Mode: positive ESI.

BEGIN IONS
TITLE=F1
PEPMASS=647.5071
80.9469 34
140.0697 35
184.8918 40
190.9012 40
227.2010 999 C14H27O2+
228.2029 139
284.8155 50
441.2946 33
END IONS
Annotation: Ion C36H71O9+, likely [M+H]+ of C36H70O9; structure open. Estimated probability 0.74. It comes off at 598 s.
Ranked candidates: CCCCCCCCCCCC(=O)OCCOCCOCCOCCOCCOCCOC(=O)CCCCCCCCCCC as [M+H]+ (25%); CCCCCCCCCCCC(=O)OCCOCCOCCOCCOCCOCCOCCOCCOCCCCCCCC as [M+H-H2O]+ (5%); other (70%)

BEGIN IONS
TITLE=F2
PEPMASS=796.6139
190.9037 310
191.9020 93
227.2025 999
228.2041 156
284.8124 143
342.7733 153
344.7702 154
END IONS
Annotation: Ion formula probably C42H86NO12+. A better scan would help confirm this. It comes off at 590 s.

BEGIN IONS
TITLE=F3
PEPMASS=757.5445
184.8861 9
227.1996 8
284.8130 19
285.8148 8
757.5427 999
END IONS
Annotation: Ion formula probably C40H78NaO11+. This ion alone may not settle the call. It comes off at 592 s.

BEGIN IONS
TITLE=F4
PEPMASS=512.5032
88.0746 43
228.2306 65
229.2329 33
256.2629 953 C16H34NO+
257.2657 157
274.2747 113 C16H36NO2+
283.2626 999 C18H35O2+
284.2665 136
311.2958 46
512.5042 847 C32H66NO3+ precursor
END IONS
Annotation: Ion formula C32H66NO3+; adduct and structure open. A better scan would help confirm this. Estimated probability 0.96. It comes off at 552 s.

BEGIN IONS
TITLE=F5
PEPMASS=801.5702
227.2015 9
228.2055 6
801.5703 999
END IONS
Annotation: Ion formula C42H82NaO12+; adduct and structure open. This ion alone may not settle the call. It comes off at 589 s.

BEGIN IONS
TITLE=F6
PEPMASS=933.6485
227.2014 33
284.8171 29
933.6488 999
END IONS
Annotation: Ion formula probably C48H94NaO15+. This ion alone may not settle the call. It comes off at 581 s.

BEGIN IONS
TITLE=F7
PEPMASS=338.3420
83.0857 440 C6H11+
97.0643 389 C6H9O+
97.1017 579 C7H13+
100.0752 449 C5H10NO+
102.0909 559 C5H12NO+
111.0790 502
121.0991 512
123.1166 433 C9H15+
139.1100 730
338.3424 999 C22H44NO+ precursor
END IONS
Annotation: Ion formula C22H44NO+; adduct and structure open. Estimated probability 0.94. It comes off at 591 s.

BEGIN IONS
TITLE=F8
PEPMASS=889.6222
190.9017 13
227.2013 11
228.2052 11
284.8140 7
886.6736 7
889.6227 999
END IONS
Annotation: Ion formula probably C46H90NaO14+. A better scan would help confirm this. It comes off at 583 s.

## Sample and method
Source given for the study: Marine Sediment
Mass spectrometer: impact
Extract: 50% methanol
Material: marine reef sediment
Method: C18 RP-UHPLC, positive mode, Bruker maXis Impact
Dataset: SEED Sediment Samples Dec 2018
Keywords: Marine Sediment, Reef, Soil
